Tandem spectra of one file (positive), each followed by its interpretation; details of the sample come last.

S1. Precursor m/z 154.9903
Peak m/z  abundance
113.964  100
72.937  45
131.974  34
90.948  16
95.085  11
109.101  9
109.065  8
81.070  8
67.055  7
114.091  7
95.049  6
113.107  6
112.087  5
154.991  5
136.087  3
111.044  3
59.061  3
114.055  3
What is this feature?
Probably not a sample metabolite as such: iron adduct ion, FeC4H7N2O+. Estimated probability 0.96. RT 3.6 min.

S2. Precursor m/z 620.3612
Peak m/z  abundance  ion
227.128  100  C12H19O4+
125.096  49  C8H13O+
415.232  48  C21H35O8+
397.223  47  C21H33O7+
97.101  37  C7H13+
189.112  37  C9H17O4+
83.086  9  C6H11+
178.189  9
437.195  9
107.086  8  C8H11+
330.222  8  C24H28N+
125.893  8
153.090  7  C9H13O2+
59.927  5
What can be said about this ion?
Ion formula probably C30H54NO12+. RT 3.7 min.

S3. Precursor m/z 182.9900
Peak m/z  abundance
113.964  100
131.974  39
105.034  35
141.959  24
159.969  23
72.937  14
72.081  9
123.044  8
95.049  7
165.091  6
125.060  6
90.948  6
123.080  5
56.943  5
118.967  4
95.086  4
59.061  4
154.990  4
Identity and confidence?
Reads as inorganic or metal-containing ion. Estimated probability 0.80. RT 3.7 min.

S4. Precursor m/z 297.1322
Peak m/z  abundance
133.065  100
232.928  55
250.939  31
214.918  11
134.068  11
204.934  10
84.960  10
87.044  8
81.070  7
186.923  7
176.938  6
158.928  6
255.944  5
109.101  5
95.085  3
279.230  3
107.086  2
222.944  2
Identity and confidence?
Likely formula C15H20O6 ([M+H]+, ion C15H21O6+). Some main peaks are unassigned, so the spectrum may be mixed. RT 3.7 min.

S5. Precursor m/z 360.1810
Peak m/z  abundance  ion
163.075  100  C10H11O2+
105.033  35  C7H5O+
164.079  15
90.976  3
162.999  3
198.120  3
179.069  3
263.102  3
Best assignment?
[M+NH4]+ of C20H22O5; best candidate, uncertain: Di(propylene glycol) dibenzoate, CC(COCC(C)OC(=O)c1ccccc1)OC(=O)c1ccccc1. Likely class: Benzene and substituted derivatives. Estimated probability 0.63. RT 3.7 min.
Possible structures for C20H22O5 [M+NH4]+ (probability): Di(propylene glycol) dibenzoate, CC(COCC(C)OC(=O)c1ccccc1)OC(=O)c1ccccc1 63%; 2-(2-benzoyloxypropoxy)propyl benzoate, CC(COC(=O)c1ccccc1)OCC(C)OC(=O)c1ccccc1 14%; 2-(1-benzoyloxypropan-2-yloxy)propyl benzoate, CC(COC(=O)c1ccccc1)OC(C)COC(=O)c1ccccc1 6%; 3-(3-benzoyloxypropoxy)propyl benzoate, O=C(OCCCOCCCOC(=O)c1ccccc1)c1ccccc1 4%; not listed 13%

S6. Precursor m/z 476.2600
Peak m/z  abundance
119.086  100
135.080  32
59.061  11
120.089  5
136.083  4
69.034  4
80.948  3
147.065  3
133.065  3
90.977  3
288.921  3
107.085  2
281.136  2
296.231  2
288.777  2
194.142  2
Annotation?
Fragments with one fitting formula: 119.086 C9H11+, 59.061 C2H7N2+. No formula scored well. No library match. RT 3.7 min.

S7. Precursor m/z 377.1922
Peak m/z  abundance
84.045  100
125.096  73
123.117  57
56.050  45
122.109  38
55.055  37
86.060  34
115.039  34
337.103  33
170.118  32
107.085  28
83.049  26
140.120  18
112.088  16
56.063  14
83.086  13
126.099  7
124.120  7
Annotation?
Fragments with one fitting formula: 123.117 C9H15+, 115.039 C5H7O3+, 107.085 C8H11+, 86.060 C4H8NO+, 84.045 C4H6NO+, 83.086 C6H11+, 56.050 C3H6N+, 55.055 C4H7+. Often a marker: 84.045 (glutamate or glutamine fragment); isomers are possible. Candidate ion formulas, none certain: C16H29N2O8+ (89% of fragment height). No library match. RT 3.8 min.

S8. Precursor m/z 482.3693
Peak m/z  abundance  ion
57.034  100  C3H5O+
157.123  48  C9H17O2+
59.050  24  C3H7O+
99.081  10  C6H11O+
90.977  9
115.075  9  C6H11O2+
80.948  6
117.090  4  C6H13O2+
136.052  4
97.065  4  C6H9O+
414.982  4
Which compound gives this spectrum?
Likely formula C24H48O8 ([M+NH4]+, ion C24H52NO8+). Likely class: Organooxygen compounds. Estimated probability 0.86. RT 3.8 min.
Possible structures for C24H48O8 [M+NH4]+ (probability): C=CCOCC(C)OCC(C)OCC(C)OCC(C)OCC(C)OCC(C)OCC(C)O (in silico) 22%; not listed 78%

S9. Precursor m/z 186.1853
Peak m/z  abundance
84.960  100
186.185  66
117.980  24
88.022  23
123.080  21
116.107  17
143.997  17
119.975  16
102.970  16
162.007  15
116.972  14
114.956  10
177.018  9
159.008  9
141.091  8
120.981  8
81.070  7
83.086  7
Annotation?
Likely formula C11H23NO ([M+H]+, ion C11H24NO+). Some main peaks are unassigned, so the spectrum may be mixed. RT 3.8 min.

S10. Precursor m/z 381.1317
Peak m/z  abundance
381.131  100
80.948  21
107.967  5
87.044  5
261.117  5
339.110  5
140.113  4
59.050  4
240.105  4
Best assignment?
Ion formula probably C20H22NaO6+. A better scan would help confirm this. RT 3.9 min.

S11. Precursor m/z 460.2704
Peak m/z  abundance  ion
119.086  100  C9H11+
133.065  70  C9H9O+
135.080  13  C9H11O+
391.147  10
90.977  10
323.159  9
128.955  8
324.891  7
134.068  7
120.089  7
281.140  6  C15H21O5+
64.978  6
Which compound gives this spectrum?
Likely formula C26H34O6 ([M+NH4]+, ion C26H38NO6+). Estimated probability 0.79. RT 3.9 min.

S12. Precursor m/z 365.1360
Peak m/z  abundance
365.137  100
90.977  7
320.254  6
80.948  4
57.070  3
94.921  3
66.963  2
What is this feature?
Composition C20H22NaO5+; not identified further. This ion alone may not settle the call. RT 3.9 min.

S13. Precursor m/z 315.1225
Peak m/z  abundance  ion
149.060  100  C9H9O2+ (piece *CCOC(=O)c1ccccc1)
105.034  16  C7H5O+ benzoyl
150.063  10
Which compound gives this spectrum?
Likely Diethylene glycol dibenzoate, O=C(OCCOCCOC(=O)c1ccccc1)c1ccccc1 (C18H18O5, [M+H]+). Estimated probability 0.84. RT 3.9 min.
Possible structures for C18H18O5 [M+H]+ (probability): Diethylene glycol dibenzoate, O=C(OCCOCCOC(=O)c1ccccc1)c1ccccc1 84%; not listed 16%

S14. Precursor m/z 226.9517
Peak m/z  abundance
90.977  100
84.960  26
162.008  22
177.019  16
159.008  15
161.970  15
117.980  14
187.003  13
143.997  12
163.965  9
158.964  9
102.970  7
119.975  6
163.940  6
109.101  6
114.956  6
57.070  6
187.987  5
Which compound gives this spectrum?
Probably not a sample metabolite as such: salt cluster ion, C3HO4F3Na3+. Estimated probability 0.94. RT 4.0 min.

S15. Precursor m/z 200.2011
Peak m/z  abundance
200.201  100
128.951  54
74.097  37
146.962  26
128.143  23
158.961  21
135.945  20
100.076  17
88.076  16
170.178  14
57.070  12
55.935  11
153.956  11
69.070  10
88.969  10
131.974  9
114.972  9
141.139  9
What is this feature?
Likely formula C12H25NO ([M+H]+, ion C12H26NO+). RT 4.0 min.

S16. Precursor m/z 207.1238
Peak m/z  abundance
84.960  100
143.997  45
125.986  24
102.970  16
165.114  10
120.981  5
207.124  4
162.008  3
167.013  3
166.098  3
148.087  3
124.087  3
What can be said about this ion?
Ion formula probably C10H15N4O+. The call may need more than this one scan. Some main peaks are unassigned, so the spectrum may be mixed. RT 4.0 min.

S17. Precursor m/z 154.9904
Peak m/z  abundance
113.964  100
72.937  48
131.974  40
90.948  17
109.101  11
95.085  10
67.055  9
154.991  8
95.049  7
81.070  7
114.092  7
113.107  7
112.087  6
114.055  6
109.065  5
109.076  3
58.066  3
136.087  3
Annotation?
Probably not a sample metabolite as such: iron adduct ion, FeC4H7N2O+. Estimated probability 0.96. RT 4.0 min.

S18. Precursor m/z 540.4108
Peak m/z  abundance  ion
57.034  100  C3H5O+
157.122  53  C9H17O2+
59.050  35  C3H7O+
99.081  23  C6H11O+
115.075  11  C6H11O2+
64.978  9
200.953  8
87.044  7  C4H7O2+
117.091  7  C6H13O2+
74.899  6
Best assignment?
Likely formula C27H54O9 ([M+NH4]+, ion C27H58NO9+). Likely class: Organooxygen compounds. Estimated probability 0.87. RT 4.0 min.
Possible structures for C27H54O9 [M+NH4]+ (probability): C=CCOCC(C)OCC(C)OCC(C)OCC(C)OCC(C)OCC(C)OCC(C)OCC(C)O (in silico) 19%; C=CCOC(C)COC(C)COC(C)COC(C)COC(C)COC(C)COC(C)COC(C)CO (in silico) 3%; not listed 78%

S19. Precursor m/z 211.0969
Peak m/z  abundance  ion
149.060  100  C9H9O2+ (loss of C2H6O2)
105.034  58  C7H5O+
168.077  33
88.953  16
150.065  16
80.948  12
152.007  9
147.990  8
99.044  6  C5H7O2+
109.101  4  C8H13+
169.081  2
95.049  2
95.086  2
97.101  2
87.044  2
106.037  2
Best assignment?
[M+H]+ of C11H14O4; best candidate, uncertain: 2-(2-Hydroxyethoxy)ethyl benzoate, O=C(OCCOCCO)c1ccccc1. Likely class: Benzene and substituted derivatives. Estimated probability 0.57. RT 4.0 min.
Possible structures for C11H14O4 [M+H]+ (probability): 2-(2-Hydroxyethoxy)ethyl benzoate, O=C(OCCOCCO)c1ccccc1 57%; not listed 43%

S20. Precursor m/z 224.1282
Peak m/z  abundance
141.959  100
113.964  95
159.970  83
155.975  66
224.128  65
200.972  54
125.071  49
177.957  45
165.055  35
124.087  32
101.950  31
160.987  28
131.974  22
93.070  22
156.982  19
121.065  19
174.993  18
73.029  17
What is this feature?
Ion formula probably C12H18NO3+. A better scan would help confirm this. Some main peaks are unassigned, so the spectrum may be mixed. RT 4.0 min.

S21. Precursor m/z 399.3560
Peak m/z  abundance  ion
296.294  100  C19H38NO+
297.299  19
71.086  13  C5H11+
85.101  11  C6H13+
101.060  10  C5H9O2+
80.948  6
129.055  6  C6H9O3+
57.070  5  C4H9+
380.318  5
111.044  5  C6H7O2+
64.978  5
262.922  4
128.954  4
59.050  4
82.945  4
147.066  3
161.152  3
119.086  3
Identity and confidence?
[M+H]+ of C23H46N2O3; probably pendecamaine, CCCCCCCCCCCCCCCC(=O)NCCC[N+](C)(C)CC(=O)[O-] or a near isomer. Estimated probability 0.81. RT 4.1 min.
Possible structures for C23H46N2O3 [M+H]+ (probability): pendecamaine, CCCCCCCCCCCCCCCC(=O)NCCC[N+](C)(C)CC(=O)[O-] 81%; not listed 19%

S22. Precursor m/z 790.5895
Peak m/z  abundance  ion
59.050  100  C3H7O+
117.091  39  C6H13O2+
175.133  15  C9H19O3+
57.034  8  C3H5O+
115.075  6  C6H11O2+
233.175  4
447.346  3
99.080  3
60.053  2
101.096  2
Which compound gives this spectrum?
Likely CC(O)COC(C)COC(C)COC(C)COC(C)COC(C)COC(C)COC(C)COC(C)COC(C)COC(C)COC(C)COC(C)CO (C39H80O14, [M+NH4]+). Likely class: Organooxygen compounds. Estimated probability 0.77. RT 4.1 min.
Possible structures for C39H80O14 [M+NH4]+ (probability): CC(O)COC(C)COC(C)COC(C)COC(C)COC(C)COC(C)COC(C)COC(C)COC(C)COC(C)COC(C)COC(C)CO 77%; not listed 23%

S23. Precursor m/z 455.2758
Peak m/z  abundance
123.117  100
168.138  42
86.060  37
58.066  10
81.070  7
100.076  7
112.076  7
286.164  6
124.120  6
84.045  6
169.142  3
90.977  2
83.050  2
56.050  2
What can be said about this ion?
Fragments with one fitting formula: 123.117 C9H15+, 86.060 C4H8NO+, 84.045 C4H6NO+, 81.070 C6H9+, 58.066 C3H8N+. Candidate ion formulas, none certain: C23H39N2O7+ (78% of fragment height). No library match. RT 4.1 min.

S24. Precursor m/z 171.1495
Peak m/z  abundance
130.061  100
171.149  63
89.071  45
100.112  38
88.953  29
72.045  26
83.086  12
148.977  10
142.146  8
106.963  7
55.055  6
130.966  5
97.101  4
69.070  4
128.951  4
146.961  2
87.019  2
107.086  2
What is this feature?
Likely formula C9H18N2O ([M+H]+, ion C9H19N2O+). RT 4.1 min.

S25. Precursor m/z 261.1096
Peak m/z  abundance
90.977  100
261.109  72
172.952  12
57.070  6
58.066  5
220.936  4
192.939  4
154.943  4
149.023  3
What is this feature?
Composition C13H18NaO4+; not identified further. This ion alone may not settle the call. Some main peaks are unassigned, so the spectrum may be mixed. RT 4.2 min.

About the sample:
Mass spectrometer: Q Exactive
Run type: blank
Method: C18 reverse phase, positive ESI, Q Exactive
Keywords: SEED, untargeted metabolomics, fecal
Repository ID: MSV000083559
